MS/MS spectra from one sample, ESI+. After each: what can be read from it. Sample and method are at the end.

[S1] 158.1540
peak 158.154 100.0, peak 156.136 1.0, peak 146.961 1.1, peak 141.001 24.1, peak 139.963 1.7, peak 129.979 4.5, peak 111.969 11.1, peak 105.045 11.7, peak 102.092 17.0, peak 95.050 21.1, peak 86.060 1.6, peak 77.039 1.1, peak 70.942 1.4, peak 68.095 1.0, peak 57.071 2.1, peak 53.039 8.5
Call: Ion C9H20NO+, likely [M+H]+ of C9H19NO; structure open. tR 7 s.

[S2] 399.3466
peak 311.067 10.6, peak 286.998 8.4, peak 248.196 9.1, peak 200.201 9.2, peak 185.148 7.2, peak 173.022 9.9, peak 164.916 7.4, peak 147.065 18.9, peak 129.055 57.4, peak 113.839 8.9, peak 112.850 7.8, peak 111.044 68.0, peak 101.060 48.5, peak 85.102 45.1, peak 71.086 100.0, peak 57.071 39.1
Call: Ion C24H47O4+, likely [M+H]+ of C24H46O4; structure open. Class: Fatty Acyls. (p = 0.97). tR 10 s.
Fragment ions: m/z 57.071 C4H9+; m/z 71.086 C5H11+; m/z 85.102 C6H13+; m/z 101.060 C5H9O2+; m/z 111.044 C6H7O2+; m/z 129.055 C6H9O3+; m/z 147.065 C6H11O4+
Ranked candidates for C24H46O4 [M+H]+: bis(7-methyloctyl) hexanedioate, CC(C)CCCCCCOC(=O)CCCCC(=O)OCCCCCCC(C)C (16%); dinonyl hexanedioate, CCCCCCCCCOC(=O)CCCCC(=O)OCCCCCCCCC (3%); none of these (81%)

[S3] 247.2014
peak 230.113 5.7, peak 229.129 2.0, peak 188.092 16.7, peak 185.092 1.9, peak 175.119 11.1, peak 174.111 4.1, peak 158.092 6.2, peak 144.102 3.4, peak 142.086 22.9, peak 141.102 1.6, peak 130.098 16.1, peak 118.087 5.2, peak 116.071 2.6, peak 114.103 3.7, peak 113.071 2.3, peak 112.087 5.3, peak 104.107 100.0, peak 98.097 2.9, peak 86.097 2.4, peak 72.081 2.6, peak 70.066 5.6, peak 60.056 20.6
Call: Fragments with one fitting formula: 118.087 C5H12NO2+, 104.107 C5H14NO+, 70.066 C4H8N+. Possible markers: 104.107 (choline). Tentative formulas, best first: C12H27N2O3+ (score 0.13, explains 42%). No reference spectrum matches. tR 60 s.

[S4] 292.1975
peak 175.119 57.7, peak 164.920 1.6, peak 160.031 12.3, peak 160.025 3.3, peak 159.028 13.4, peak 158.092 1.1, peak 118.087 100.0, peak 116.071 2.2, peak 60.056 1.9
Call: Formula: undetermined. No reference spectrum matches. tR 60 s.

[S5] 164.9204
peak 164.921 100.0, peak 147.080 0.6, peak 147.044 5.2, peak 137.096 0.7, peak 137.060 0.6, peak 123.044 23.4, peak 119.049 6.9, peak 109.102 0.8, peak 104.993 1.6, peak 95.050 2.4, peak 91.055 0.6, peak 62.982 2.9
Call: Formula: undetermined. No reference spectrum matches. tR 61 s.

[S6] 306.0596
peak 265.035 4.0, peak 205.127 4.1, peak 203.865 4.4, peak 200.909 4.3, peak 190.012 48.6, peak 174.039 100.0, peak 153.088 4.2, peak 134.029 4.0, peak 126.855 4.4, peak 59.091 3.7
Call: Formula: undetermined. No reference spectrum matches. tR 69 s.

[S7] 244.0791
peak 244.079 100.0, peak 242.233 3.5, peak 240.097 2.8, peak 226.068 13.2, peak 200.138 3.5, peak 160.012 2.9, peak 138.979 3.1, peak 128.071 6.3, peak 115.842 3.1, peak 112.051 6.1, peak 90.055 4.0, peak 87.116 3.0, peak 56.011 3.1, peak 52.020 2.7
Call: Ion C8H15NNaO6+, likely [M+Na]+ of C8H15NO6; structure open. tR 69 s.

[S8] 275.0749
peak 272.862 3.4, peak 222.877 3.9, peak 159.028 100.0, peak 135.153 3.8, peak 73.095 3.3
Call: Ion C10H12N4NaO4+, likely [M+Na]+ of C10H12N4O4; structure open. (p = 0.74). tR 70 s.
Fragment ions: m/z 159.028 C5H4N4NaO+
Ranked candidates for C10H12N4O4 [M+Na]+: Deoxyinosine, O=c1[nH]cnc2c1ncn2C1CC(O)C(CO)O1 (48%); none of these (52%)

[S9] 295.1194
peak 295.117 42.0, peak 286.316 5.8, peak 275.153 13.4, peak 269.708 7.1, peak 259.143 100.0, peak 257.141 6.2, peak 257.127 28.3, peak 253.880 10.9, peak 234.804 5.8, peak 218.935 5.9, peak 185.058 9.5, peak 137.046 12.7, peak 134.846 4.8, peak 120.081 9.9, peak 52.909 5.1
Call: Mass differences fit HCl to 259.143. Fragments with one fitting formula: 137.046 C5H5N4O+, 120.081 C8H10N+. Formula: undetermined. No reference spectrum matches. tR 79 s.

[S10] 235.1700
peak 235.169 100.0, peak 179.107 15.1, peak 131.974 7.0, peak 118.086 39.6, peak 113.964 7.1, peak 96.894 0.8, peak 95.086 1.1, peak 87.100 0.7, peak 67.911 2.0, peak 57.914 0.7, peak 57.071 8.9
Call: Composition C15H23O2+; not identified further. tR 80 s.

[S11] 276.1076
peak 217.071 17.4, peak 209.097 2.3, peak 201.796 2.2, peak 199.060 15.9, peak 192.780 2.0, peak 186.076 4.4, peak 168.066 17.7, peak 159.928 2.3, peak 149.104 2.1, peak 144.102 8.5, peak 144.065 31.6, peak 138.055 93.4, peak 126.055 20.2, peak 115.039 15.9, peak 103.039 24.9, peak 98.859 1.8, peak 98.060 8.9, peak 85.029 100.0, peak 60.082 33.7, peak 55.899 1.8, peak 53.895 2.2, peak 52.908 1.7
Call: Tentatively N-Acetylmuramic Acid, CC(=O)NC1C(O)OC(CO)C(O)C1OC(C)C(=O)O (C11H19NO8, [M+H-H2O]+). Class: Organooxygen compounds. (p = 0.54). tR 93 s.
Fragment ions: m/z 60.082 C3H10N+; m/z 85.029 C4H5O2+; m/z 98.060 C5H8NO+; m/z 103.039 C4H7O3+; m/z 115.039 C5H7O3+; m/z 126.055 C6H8NO2+; m/z 138.055 C7H8NO2+; m/z 144.065 C6H10NO3+; m/z 144.102 C7H14NO2+; m/z 168.066 C8H10NO3+; m/z 186.076 C8H12NO4+; m/z 199.060 C9H11O5+; m/z 217.071 C9H13O6+
Ranked candidates: N-Acetylmuramic Acid, CC(=O)NC1C(O)OC(CO)C(O)C1OC(C)C(=O)O as [M+H-H2O]+ (62%); CC(=O)N(C(=O)C(C)O)C1C(O)OC(CO)C(O)C1O as [M+H-H2O]+ (in silico) (5%); C=CC(=O)N(C(C)=O)C1C(O)OC(CO)C(O)C1O as [M+H]+ (3%); none of these (30%)

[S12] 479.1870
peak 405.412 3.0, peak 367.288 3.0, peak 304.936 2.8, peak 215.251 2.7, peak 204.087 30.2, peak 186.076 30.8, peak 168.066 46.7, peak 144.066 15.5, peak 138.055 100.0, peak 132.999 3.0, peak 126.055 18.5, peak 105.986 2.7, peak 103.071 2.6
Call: [M+H-H2O]+ of C19H32N2O13; probably (NAG)(NAM)-None, CC(=O)NC1C(OC2C(CO)OC(O)C(NC(C)=O)C2OC(C)C(=O)O)OC(CO)C(O)C1O or a near isomer. Class: Organooxygen compounds. (p = 0.81). tR 94 s.
Fragment ions: m/z 126.055 C6H8NO2+; m/z 138.055 C7H8NO2+; m/z 144.066 C6H10NO3+; m/z 168.066 C8H10NO3+; m/z 186.076 C8H12NO4+; m/z 204.087 C8H14NO5+
Ranked candidates: (NAG)(NAM)-None, CC(=O)NC1C(OC2C(CO)OC(O)C(NC(C)=O)C2OC(C)C(=O)O)OC(CO)C(O)C1O as [M+H-H2O]+ (48%); (NAG)(anNAM)-None, CC(=O)NC1C(OC2C3COC(O3)C(NC(C)=O)C2OC(C)C(=O)O)OC(CO)C(O)C1O as [M+H]+ (7%); beta-MurNAc-(1->4)-GlcpNAc, CC(=O)NC1C(O)OC(CO)C(OC2OC(CO)C(O)C(OC(C)C(=O)O)C2NC(C)=O)C1O as [M+H-H2O]+ (7%); CC(=O)NC1C(OC(=O)C(C)OC2C(O)C(CO)OC(O)C2NC(C)=O)OC(CO)C(O)C1O as [M+H-H2O]+ (3%); none of these (35%)

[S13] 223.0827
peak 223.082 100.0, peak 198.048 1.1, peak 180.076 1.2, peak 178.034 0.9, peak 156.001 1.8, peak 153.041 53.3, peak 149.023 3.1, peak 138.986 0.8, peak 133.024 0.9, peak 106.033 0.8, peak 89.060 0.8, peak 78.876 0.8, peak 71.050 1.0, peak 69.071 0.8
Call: Best ion formula, uncertain: C9H11N4O3+. (p = 0.55). tR 94 s.
Fragment ions: m/z 153.041 C5H5N4O2+; m/z 223.082 C9H11N4O3+ (precursor)
Ranked candidates for C9H10N4O3 [M+H]+: 1-(3-oxobutyl)-7,9-dihydropurine-6,8-dione, CC(=O)CCn1cnc2[nH]c(O)nc2c1=O (8%); 9-(3-oxobutyl)-1,7-dihydropurine-6,8-dione, CC(=O)CCn1c(O)nc2c(O)ncnc21 (3%); none of these (89%)

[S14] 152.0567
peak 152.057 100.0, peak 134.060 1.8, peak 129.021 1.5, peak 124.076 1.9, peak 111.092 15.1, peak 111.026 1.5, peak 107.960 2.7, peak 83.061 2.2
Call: Best ion formula, uncertain: C5H6N5O+. This spectrum alone may not be enough to confirm it. tR 96 s.

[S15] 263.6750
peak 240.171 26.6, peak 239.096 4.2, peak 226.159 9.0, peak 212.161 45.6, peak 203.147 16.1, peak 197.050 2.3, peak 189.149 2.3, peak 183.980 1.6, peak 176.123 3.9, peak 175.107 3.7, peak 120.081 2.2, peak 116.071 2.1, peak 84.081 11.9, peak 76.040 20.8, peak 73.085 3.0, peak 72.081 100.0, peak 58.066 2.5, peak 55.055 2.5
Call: Formula: undetermined. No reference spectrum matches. tR 98 s.

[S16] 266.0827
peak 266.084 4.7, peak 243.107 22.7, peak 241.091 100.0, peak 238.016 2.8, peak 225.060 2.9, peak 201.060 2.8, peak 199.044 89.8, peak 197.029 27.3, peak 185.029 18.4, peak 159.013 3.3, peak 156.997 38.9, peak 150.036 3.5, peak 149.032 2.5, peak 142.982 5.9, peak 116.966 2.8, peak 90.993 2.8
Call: Best ion formula, uncertain: C10H14N2NaO5+. What was isolated is the M+1 isotope of that ion. tR 101 s.

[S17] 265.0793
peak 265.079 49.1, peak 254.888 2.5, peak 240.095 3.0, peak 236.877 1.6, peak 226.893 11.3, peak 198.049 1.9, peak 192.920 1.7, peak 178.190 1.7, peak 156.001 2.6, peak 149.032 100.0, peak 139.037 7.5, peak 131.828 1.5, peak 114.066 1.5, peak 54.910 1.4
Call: Tentatively Thymidine, Cc1cn(C2CC(O)C(CO)O2)c(=O)[nH]c1=O or a related isomer (C10H14N2O5, [M+Na]+). (p = 0.55). tR 105 s.
Fragment ions: m/z 139.037 C5H8NaO3+; m/z 149.032 C5H6N2NaO2+; m/z 265.079 C10H14N2NaO5+ (precursor)
Ranked candidates for C10H14N2O5 [M+Na]+: Thymidine, Cc1cn(C2CC(O)C(CO)O2)c(=O)[nH]c1=O (33%); none of these (67%)

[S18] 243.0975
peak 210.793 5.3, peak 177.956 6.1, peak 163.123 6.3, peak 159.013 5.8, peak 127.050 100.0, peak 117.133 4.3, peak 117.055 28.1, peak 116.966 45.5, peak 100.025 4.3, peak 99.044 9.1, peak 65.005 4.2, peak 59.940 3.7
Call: Tentatively Thymidine, Cc1cn(C2CC(O)C(CO)O2)c(=O)[nH]c1=O or a related isomer (C10H14N2O5, [M+H]+). This ion alone may not settle the call. (p = 0.51). tR 106 s.
Fragment ions: m/z 99.044 C5H7O2+; m/z 117.055 C5H9O3+; m/z 127.050 C5H7N2O2+

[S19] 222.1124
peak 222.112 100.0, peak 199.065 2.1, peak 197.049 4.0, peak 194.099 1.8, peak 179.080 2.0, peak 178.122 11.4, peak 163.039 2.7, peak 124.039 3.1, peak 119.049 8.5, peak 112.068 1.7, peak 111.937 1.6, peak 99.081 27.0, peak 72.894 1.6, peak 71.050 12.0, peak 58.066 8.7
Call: Ion C12H16NO3+, likely [M+H]+ of C12H15NO3; structure open. (p = 0.88). tR 113 s.
Fragment ions: m/z 58.066 C3H8N+; m/z 71.050 C4H7O+; m/z 99.081 C6H11O+; m/z 119.049 C8H7O+; m/z 124.039 C6H6NO2+; m/z 163.039 C9H7O3+; m/z 178.122 C11H16NO+; m/z 222.112 C12H16NO3+ (precursor)

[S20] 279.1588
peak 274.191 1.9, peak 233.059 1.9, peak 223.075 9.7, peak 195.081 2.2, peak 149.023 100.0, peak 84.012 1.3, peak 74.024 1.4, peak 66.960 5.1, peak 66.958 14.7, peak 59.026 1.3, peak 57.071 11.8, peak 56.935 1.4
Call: Ion C16H23O4+, likely [M+H]+ of C16H22O4; structure open. Class: Benzene and substituted derivatives. (p = 0.82). tR 137 s.
Fragment ions: m/z 57.071 C4H9+; m/z 149.023 C8H5O3+
Ranked candidates for C16H22O4 [M+H]+: Dibutyl phthalate, CCCCOC(=O)c1ccccc1C(=O)OCCCC (23%); Diisobutyl phthalate, CC(C)COC(=O)c1ccccc1C(=O)OCC(C)C (15%); MEHP, CCCCC(CC)COC(=O)c1ccccc1C(=O)O (4%); none of these (58%)

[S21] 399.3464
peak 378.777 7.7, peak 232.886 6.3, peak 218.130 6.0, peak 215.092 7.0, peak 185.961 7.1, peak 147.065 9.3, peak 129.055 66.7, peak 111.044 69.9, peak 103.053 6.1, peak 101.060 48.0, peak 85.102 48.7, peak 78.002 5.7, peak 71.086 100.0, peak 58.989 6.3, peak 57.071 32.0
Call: Ion C24H47O4+, likely [M+H]+ of C24H46O4; structure open. Class: Fatty Acyls. (p = 0.98). tR 145 s.
Fragment ions: m/z 57.071 C4H9+; m/z 71.086 C5H11+; m/z 85.102 C6H13+; m/z 101.060 C5H9O2+; m/z 111.044 C6H7O2+; m/z 129.055 C6H9O3+; m/z 147.065 C6H11O4+
Ranked candidates for C24H46O4 [M+H]+: bis(7-methyloctyl) hexanedioate, CC(C)CCCCCCOC(=O)CCCCC(=O)OCCCCCCC(C)C (16%); dinonyl hexanedioate, CCCCCCCCCOC(=O)CCCCC(=O)OCCCCCCCCC (3%); none of these (81%)

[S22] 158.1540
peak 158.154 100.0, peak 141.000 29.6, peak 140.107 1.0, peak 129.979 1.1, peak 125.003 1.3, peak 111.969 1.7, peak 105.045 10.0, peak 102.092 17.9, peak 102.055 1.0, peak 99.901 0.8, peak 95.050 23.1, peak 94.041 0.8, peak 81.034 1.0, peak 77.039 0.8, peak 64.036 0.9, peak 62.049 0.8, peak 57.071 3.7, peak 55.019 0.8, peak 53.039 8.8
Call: Ion C9H20NO+, likely [M+H]+ of C9H19NO; structure open. tR 240 s.

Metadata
Organism listed for the study: Bathymodiolus antarcticus|1684310
Mass spectrometer: Q Exactive
Preparation in this study: Gill filament tissue extracts analysed by UPLC-MS/MS on a Q Exactive.
Run details: material: gill filament
Data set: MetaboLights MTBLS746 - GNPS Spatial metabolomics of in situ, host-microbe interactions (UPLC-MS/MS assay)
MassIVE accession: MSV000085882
